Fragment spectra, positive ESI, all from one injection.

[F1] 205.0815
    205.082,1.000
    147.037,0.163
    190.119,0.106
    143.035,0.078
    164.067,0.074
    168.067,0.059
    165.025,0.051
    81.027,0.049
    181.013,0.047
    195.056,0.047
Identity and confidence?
Ion formula probably C10H14NaO3+. A better scan would help confirm this. It comes off at 2.0 min.

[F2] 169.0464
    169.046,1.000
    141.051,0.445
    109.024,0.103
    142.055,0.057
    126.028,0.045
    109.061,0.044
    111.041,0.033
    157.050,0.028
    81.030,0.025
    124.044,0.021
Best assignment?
Ion formula probably C6H10NaO4+. A better scan would help confirm this. It comes off at 2.1 min.
Peak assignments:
  81.030 = C3H6NaO+ (loss of C3H4O3)
  109.024 = C4H6NaO2+ (loss of C2H4O2)
  111.041 = C4H8NaO2+ (loss of C2H2O2)
  141.051 = C5H10NaO3+ (loss of CO)
  169.046 = precursor

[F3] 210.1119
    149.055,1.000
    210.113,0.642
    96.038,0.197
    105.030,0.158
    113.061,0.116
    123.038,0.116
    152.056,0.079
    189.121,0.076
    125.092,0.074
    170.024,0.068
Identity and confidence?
The ion is C11H16NO3+. A better scan would help confirm this. Much of the strong signal is not assigned to this ion. It comes off at 2.0 min.

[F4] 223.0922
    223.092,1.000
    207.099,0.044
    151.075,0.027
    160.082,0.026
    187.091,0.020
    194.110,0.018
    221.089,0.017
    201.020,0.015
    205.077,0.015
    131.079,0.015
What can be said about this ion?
Ion formula probably C10H16NaO4+. A better scan would help confirm this. It comes off at 2.1 min.

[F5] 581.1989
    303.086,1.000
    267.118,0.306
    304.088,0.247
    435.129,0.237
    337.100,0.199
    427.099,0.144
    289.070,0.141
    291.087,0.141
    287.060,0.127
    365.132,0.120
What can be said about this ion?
Formula candidates: C24H38O14P+ (92% of fragment height). It comes off at 2.0 min.

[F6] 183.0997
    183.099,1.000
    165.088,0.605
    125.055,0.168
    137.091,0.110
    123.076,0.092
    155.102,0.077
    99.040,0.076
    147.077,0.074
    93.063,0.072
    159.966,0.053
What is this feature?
Ion formula probably C10H15O3+. It comes off at 2.1 min.

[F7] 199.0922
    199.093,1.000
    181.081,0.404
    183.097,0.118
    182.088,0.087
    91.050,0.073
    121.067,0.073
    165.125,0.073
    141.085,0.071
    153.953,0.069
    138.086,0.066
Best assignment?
Neutral losses: H2O to 181.081. Formula candidates: C5H15N2O6+ (41% of fragment height). It comes off at 2.1 min.

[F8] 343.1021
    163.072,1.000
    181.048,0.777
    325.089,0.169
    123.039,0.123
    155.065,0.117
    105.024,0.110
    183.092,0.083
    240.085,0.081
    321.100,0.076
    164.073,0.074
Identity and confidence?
The ion is C15H19O9+. A better scan would help confirm this. Much of the strong signal is not assigned to this ion. It comes off at 2.1 min.

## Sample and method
Sample origin: Homo sapiens
MS platform: maXis
Clinical group: healthy
Material: skin
Project: DrugMetabolism
Accession: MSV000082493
